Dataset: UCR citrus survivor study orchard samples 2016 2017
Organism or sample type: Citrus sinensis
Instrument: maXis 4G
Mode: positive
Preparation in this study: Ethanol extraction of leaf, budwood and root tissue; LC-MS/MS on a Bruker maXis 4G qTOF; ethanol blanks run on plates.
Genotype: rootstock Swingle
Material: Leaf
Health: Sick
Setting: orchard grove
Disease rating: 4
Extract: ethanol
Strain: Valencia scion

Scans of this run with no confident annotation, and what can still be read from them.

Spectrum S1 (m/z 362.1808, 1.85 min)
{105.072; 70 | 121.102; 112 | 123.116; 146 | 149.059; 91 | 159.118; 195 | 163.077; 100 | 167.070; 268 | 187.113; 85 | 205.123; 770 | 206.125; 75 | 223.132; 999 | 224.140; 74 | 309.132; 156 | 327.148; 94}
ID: C16H28NO8+; most likely C16H24O8 as [M+NH4]+. No structure assigned. (p = 0.86).
Annotated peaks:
- 121.102: C9H13+
- 123.116: C9H15+
- 149.059: C9H9O2+
- 159.118: C12H15+
- 167.070: C9H11O3+
- 205.123: C13H17O2+
- 223.132: C13H19O3+
- 309.132: C16H21O6+ loss of 2 H2O + NH3

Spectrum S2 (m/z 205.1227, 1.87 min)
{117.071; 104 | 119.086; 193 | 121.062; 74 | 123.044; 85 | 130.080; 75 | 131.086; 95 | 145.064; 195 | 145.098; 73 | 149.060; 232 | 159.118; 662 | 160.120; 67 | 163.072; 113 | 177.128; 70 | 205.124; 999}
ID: Ion formula C13H17O2+; adduct and structure open. This scan alone may not settle the call.

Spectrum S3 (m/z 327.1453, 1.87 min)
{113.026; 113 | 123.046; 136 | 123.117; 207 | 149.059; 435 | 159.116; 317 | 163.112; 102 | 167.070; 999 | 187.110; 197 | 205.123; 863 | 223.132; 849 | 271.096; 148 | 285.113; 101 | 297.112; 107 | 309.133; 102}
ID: Ion formula probably C16H23O7+. (p = 0.74).
Annotated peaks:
- 123.117: C9H15+
- 149.059: C9H9O2+
- 159.116: C12H15+
- 163.112: C11H15O+
- 167.070: C9H11O3+
- 187.110: C13H15O+
- 205.123: C13H17O2+
- 223.132: C13H19O3+
- 309.133: C16H21O6+ loss of H2O

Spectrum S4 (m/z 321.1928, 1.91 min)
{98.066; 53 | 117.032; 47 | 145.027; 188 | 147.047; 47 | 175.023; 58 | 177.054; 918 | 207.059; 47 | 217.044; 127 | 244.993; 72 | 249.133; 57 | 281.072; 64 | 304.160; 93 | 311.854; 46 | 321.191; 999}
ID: C16H25N4O3+; most likely C16H24N4O3 as [M+H]+. No structure assigned. (p = 0.75).
Annotated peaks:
- 145.027: C9H5O2+
- 177.054: C10H9O3+
- 249.133: C12H17N4O2+ loss of C4H8O
- 321.191: precursor
Chance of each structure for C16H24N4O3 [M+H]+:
- COc1cc(C=CC(=O)NCCCCCNC(=N)N)ccc1O (in silico) (0.11)
- something else (0.89)

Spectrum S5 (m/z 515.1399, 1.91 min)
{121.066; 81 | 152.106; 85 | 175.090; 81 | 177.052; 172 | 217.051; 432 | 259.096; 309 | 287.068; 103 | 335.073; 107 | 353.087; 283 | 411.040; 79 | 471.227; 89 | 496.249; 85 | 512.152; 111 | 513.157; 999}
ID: Ion formula C22H27O14+; adduct and structure open. This scan alone may not settle the call.

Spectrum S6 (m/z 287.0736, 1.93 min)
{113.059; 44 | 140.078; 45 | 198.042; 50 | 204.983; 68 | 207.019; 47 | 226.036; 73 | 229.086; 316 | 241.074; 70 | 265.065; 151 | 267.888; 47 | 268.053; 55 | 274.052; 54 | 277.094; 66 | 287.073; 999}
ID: Unassigned.

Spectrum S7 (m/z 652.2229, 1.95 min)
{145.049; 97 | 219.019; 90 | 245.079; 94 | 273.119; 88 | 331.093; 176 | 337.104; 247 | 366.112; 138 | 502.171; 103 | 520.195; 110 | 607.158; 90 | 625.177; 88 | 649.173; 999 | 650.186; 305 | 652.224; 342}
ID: Ion formula C30H38NO15+; adduct and structure open. This scan alone may not settle the call. Some main peaks are unassigned, so the spectrum may be mixed.

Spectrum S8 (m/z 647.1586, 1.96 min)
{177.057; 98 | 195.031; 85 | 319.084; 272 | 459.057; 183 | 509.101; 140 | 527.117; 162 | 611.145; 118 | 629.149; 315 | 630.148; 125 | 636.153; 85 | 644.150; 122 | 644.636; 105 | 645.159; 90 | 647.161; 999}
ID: Ion formula probably C28H32NaO16+. (p = 0.84).
Annotated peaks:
- 319.084: C16H15O7+
- 459.057: C21H15O12+
- 509.101: C24H22NaO11+
- 629.149: C28H30NaO15+ loss of H2O

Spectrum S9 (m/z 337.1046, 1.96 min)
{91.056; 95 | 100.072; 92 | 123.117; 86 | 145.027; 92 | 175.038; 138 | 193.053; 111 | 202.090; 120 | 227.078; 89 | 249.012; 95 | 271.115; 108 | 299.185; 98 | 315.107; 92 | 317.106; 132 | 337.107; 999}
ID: Ion formula probably C18H18NaO5+. This scan alone may not settle the call.

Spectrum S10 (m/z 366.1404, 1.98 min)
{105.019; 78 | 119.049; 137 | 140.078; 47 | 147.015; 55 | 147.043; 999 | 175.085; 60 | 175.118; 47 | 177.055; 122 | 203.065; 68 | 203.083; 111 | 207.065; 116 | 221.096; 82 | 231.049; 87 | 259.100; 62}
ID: Ion formula probably C14H24NO10+. This scan alone may not settle the call. (p = 0.75).
Annotated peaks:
- 105.019: C3H5O4+
- 119.049: C8H7O+
- 147.043: C9H7O2+
- 177.055: C10H9O3+
- 207.065: C11H11O4+
- 231.049: C9H11O7+
- 259.100: C8H19O9+

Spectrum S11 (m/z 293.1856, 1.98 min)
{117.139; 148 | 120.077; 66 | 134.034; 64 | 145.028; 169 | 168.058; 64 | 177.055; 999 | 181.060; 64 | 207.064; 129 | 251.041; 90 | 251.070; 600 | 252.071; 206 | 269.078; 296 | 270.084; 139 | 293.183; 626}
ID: Ion formula probably C16H25N2O3+.

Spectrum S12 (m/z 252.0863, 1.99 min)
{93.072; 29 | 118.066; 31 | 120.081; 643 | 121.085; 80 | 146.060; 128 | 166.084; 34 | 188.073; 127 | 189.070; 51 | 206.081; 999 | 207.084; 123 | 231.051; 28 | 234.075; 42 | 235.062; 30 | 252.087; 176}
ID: [M+H]+ of C12H13NO5, probably n-carboxyacetyl-d-phenylalanine, O=C(O)CC(=O)NC(Cc1ccccc1)C(=O)O. (p = 0.73).
Annotated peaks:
- 120.081: C8H10N+ phenylalanine immonium
- 146.060: C9H8NO+
- 206.081: C11H12NO3+ loss of CH2O2
- 234.075: C12H12NO4+ loss of H2O
- 252.087: precursor
Chance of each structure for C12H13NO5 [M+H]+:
- n-carboxyacetyl-d-phenylalanine, O=C(O)CC(=O)NC(Cc1ccccc1)C(=O)O (0.73)
- something else (0.27)

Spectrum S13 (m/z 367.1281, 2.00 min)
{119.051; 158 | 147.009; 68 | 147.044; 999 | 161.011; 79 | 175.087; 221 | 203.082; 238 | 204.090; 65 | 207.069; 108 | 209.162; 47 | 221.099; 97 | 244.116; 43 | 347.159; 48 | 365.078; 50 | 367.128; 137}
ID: Ion formula probably C20H19N2O5+. (p = 0.60).
Annotated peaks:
- 147.044: C9H7O2+
- 175.087: C10H11N2O+
- 203.082: C11H11N2O2+
- 367.128: precursor
Chance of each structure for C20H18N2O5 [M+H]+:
- O=C(C=Cc1ccc(O)cc1)NC(Cc1c[nH]c2ccc(O)cc12)C(=O)O (0.15)
- something else (0.85)

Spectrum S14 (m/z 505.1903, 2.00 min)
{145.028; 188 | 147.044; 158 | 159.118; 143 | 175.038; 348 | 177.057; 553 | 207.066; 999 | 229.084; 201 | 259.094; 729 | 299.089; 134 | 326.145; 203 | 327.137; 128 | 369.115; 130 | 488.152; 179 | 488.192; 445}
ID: Ion formula probably C22H33O13+. (p = 0.72).
Annotated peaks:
- 145.028: C9H5O2+
- 147.044: C9H7O2+
- 175.038: C10H7O3+
- 207.066: C11H11O4+
- 229.084: C14H13O3+
- 259.094: C15H15O4+
- 369.115: C17H21O9+
Chance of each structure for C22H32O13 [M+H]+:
- COc1cc(C=CC(=O)OCC2OC(OCC(C)(O)C(O)CO)C(O)C(O)C2O)cc(OC)c1O (0.19)
- COc1cc(C=CC(=O)OCC2OC(OCC(O)C(C)(O)CO)C(O)C(O)C2O)cc(OC)c1O (0.11)
- CC=C(C)C(=O)OC(C)C1C(OC2OC(CO)C(O)C(O)C2O)OC=C(C(=O)OC)C1CC(=O)O (0.06)
- something else (0.64)

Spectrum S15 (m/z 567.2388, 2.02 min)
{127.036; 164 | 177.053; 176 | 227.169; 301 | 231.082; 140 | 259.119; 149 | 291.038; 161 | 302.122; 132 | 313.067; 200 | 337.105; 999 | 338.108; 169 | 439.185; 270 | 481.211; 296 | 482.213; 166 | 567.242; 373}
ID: Ranked ion formulas (unconfirmed): C32H37N2NaO4P+, score 0.21.

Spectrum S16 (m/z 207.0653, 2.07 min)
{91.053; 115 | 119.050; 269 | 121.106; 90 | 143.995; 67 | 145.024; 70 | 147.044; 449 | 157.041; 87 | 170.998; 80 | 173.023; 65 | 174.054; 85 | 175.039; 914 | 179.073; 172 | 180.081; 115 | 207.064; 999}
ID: [M+H-H2O]+ of C11H12O5, probably Sinapic acid, COc1cc(C=CC(=O)O)cc(OC)c1O. Class: Cinnamic acids and derivatives. (p = 0.79).
Annotated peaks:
- 91.053: C7H7+ benzyl/tropylium
- 119.050: C8H7O+ loss of C3H4O3
- 147.044: C9H7O2+ coumaroyl acylium
- 175.039: C10H7O3+ loss of CH4O
- 207.064: precursor
Chance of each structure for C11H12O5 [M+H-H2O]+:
- Sinapic acid, COc1cc(C=CC(=O)O)cc(OC)c1O (0.79)
- something else (0.21)

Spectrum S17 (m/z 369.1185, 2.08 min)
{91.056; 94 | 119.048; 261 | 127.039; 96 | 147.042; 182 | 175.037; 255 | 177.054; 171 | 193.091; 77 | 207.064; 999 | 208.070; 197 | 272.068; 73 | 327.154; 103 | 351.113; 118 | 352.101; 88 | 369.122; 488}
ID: C17H21O9+; most likely C17H20O9 as [M+H]+. No structure assigned. Class: Cinnamic acids and derivatives. (p = 0.83).
Annotated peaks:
- 119.048: C8H7O+
- 127.039: C6H7O3+
- 147.042: C9H7O2+
- 175.037: C10H7O3+
- 177.054: C10H9O3+
- 207.064: C11H11O4+
- 369.122: precursor

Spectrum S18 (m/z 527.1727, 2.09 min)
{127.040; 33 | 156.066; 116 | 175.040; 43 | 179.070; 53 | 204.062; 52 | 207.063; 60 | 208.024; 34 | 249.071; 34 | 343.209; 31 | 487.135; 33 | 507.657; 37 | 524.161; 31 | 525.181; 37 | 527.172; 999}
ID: Ion formula C22H32NaO13+; adduct and structure open. This ion alone may not settle the call.

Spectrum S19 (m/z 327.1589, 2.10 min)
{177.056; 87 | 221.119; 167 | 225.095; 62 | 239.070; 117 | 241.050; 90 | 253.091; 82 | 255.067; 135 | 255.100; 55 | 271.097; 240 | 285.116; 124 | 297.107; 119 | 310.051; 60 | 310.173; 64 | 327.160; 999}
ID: C20H23O4+; most likely C20H22O4 as [M+H]+. No structure assigned.

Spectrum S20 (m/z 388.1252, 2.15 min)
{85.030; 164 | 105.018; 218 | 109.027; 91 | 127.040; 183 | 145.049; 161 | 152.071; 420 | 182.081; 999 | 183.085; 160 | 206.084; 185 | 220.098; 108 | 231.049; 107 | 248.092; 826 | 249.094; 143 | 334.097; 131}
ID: C16H22NO10+; most likely C16H21NO10 as [M+H]+. No structure assigned. (p = 0.76).
Annotated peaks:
- 105.018: C3H5O4+
- 109.027: C6H5O2+
- 127.040: C6H7O3+
- 145.049: C6H9O4+
- 152.071: C8H10NO2+
- 182.081: C9H12NO3+
- 220.098: C12H14NO3+
- 231.049: C9H11O7+
- 248.092: C13H14NO4+

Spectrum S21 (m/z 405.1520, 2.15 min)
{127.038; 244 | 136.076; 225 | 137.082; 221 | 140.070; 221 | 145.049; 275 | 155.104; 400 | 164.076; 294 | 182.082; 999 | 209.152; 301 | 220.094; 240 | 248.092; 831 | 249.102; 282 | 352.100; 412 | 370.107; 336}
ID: Ion formula probably C16H25N2O10+. This ion alone may not settle the call. (p = 0.52).
Annotated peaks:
- 127.038: C6H7O3+
- 136.076: C8H10NO+
- 137.082: C5H13O4+
- 140.070: C7H10NO2+
- 145.049: C6H9O4+
- 182.082: C9H12NO3+
- 209.152: C13H21O2+
- 248.092: C13H14NO4+
- 352.100: C16H18NO8+ loss of 2 H2O + NH3

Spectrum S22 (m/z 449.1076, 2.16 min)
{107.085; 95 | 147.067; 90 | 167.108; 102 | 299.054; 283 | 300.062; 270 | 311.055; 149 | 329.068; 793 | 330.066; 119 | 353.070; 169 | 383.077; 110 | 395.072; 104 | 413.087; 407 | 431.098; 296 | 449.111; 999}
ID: Ion formula C21H21O11+; adduct and structure open. Possibly formed in the source. (p = 1.00).
Annotated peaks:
- 107.085: C8H11+
- 167.108: C10H15O2+
- 299.054: C16H11O6+
- 311.055: C17H11O6+
- 383.077: C20H15O8+ loss of CH6O3
- 395.072: C21H15O8+ loss of 3 H2O
- 413.087: C21H17O9+ loss of 2 H2O
- 431.098: C21H19O10+ loss of H2O
- 449.111: precursor

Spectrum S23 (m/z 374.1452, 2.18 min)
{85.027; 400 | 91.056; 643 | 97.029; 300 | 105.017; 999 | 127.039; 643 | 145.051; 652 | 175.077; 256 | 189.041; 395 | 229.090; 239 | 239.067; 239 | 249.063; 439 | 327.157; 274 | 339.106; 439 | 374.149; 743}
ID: Mass differences fit H2O + NH3 to 339.106. Fragments with one fitting formula: 105.017 C3H5O4+.

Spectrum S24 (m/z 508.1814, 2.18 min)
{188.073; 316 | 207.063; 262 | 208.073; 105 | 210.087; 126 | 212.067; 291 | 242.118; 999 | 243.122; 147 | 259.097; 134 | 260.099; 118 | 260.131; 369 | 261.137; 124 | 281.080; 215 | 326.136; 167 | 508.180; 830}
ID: C24H30NO11+; most likely C24H29NO11 as [M+H]+. No structure assigned. This scan alone may not settle the call. (p = 0.86).
Annotated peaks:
- 207.063: C11H11O4+
- 242.118: C15H16NO2+
- 259.097: C15H15O4+
- 260.099: C7H18NO9+
- 281.080: C17H13O4+
- 326.136: C19H20NO4+
- 508.180: precursor

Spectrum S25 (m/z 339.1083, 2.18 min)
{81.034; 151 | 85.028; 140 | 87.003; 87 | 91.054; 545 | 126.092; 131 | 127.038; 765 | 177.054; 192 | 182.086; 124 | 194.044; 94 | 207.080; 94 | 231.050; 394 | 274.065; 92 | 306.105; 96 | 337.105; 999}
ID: Ion formula C16H19O8+; adduct and structure open. This scan alone may not settle the call. (p = 0.94).
Annotated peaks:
- 81.034: C5H5O+
- 85.028: C4H5O2+
- 91.054: C7H7+
- 127.038: C6H7O3+
- 177.054: C10H9O3+
- 207.080: C15H11O+
- 231.050: C9H11O7+
Chance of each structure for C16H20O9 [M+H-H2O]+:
- O=C(O)CC(=O)OCC1OC(OCc2ccccc2)C(O)C(O)C1O (0.30)
- something else (0.70)

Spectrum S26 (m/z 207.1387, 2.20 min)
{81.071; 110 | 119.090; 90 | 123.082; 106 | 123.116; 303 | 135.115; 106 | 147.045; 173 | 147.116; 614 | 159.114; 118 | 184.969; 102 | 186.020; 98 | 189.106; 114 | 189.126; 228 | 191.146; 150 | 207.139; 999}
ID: Ion formula probably C13H19O2+. (p = 0.81).
Annotated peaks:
- 81.071: C6H9+
- 123.116: C9H15+ loss of C4H4O2
- 147.116: C11H15+ loss of C2H4O2
- 189.126: C13H17O+ loss of H2O
- 207.139: precursor
Chance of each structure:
- CC(=O)C=CC12OC1(C)CC(O)CC2(C)C as [M+H-H2O]+ (0.14)
- (8-methylspiro[4.5]deca-2,8-dien-4-yl) acetate, CC(=O)OC1C=CCC12CC=C(C)CC2 as [M+H]+ (0.04)
- something else (0.82)

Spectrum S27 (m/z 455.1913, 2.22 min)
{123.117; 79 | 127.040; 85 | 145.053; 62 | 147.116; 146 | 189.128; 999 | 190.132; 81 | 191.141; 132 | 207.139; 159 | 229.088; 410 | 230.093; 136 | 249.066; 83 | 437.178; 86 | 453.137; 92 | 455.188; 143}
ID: Ion formula probably C22H31O10+. (p = 0.88).
Annotated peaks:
- 123.117: C9H15+
- 127.040: C6H7O3+
- 147.116: C11H15+
- 189.128: C13H17O+
- 191.141: C13H19O+
- 207.139: C13H19O2+
- 229.088: C14H13O3+
- 437.178: C22H29O9+ loss of H2O
- 455.188: precursor

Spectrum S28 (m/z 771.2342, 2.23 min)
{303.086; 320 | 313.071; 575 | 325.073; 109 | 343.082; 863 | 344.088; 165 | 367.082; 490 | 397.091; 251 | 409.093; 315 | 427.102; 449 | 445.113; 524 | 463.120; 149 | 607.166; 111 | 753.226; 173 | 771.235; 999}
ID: Tentatively 7-O-[alpha-rhamnosyl-(1->2)-glucosyl]isoscoparin, COc1cc(-c2cc(=O)c3c(O)c(C4OC(CO)C(O)C(O)C4O)c(OC4OC(CO)C(O)C(O)C4OC4OC(C)C(O)C(O)C4O)cc3o2)ccc1O or a related isomer (C34H42O20, [M+H]+). Class: Flavonoids. (p = 0.52).
Annotated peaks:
- 303.086: C16H15O6+
- 313.071: C17H13O6+
- 325.073: C18H13O6+
- 343.082: C18H15O7+
- 367.082: C20H15O7+
- 397.091: C21H17O8+
- 427.102: C22H19O9+
- 445.113: C22H21O10+
- 463.120: C22H23O11+
- 753.226: C34H41O19+ loss of H2O
- 771.235: precursor

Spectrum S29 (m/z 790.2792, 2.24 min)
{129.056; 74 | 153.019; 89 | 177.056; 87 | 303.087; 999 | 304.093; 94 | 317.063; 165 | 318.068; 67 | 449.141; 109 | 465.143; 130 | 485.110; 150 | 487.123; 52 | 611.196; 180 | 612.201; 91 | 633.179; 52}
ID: Tentatively alpha-Glucosyl Hesperidin, COc1ccc(C2CC(=O)c3c(O)cc(OC4OC(COC5OC(C)C(O)C(O)C5O)C(OC5OC(CO)C(O)C(O)C5O)C(O)C4O)cc3O2)cc1O or a related isomer (C34H44O20, [M+NH4]+). Class: Flavonoids. (p = 0.50).
Annotated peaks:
- 129.056: C6H9O3+
- 153.019: C7H5O4+
- 177.056: C10H9O3+
- 303.087: C16H15O6+
- 317.063: C16H13O7+
- 449.141: C22H25O10+
- 485.110: C17H25O16+
- 611.196: C28H35O15+
- 612.201: C20H38NO20+
Chance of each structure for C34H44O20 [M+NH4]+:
- alpha-Glucosyl Hesperidin, COc1ccc(C2CC(=O)c3c(O)cc(OC4OC(COC5OC(C)C(O)C(O)C5O)C(OC5OC(CO)C(O)C(O)C5O)C(O)C4O)cc3O2)cc1O (0.50)
- COc1ccc(C2CC(=O)c3c(O)cc(OC4OC(COC5OC(C)C(O)C(O)C5O)C(O)C(O)C4OC4OC(CO)C(O)C(O)C4O)cc3O2)cc1O (0.13)
- COc1cc(C2CC(=O)c3c(O)cc(OC4OC(CO)C(O)C(O)C4O)cc3O2)ccc1OC1OC(COC2OC(C)C(O)C(O)C2O)C(O)C(O)C1O (0.11)
- something else (0.26)
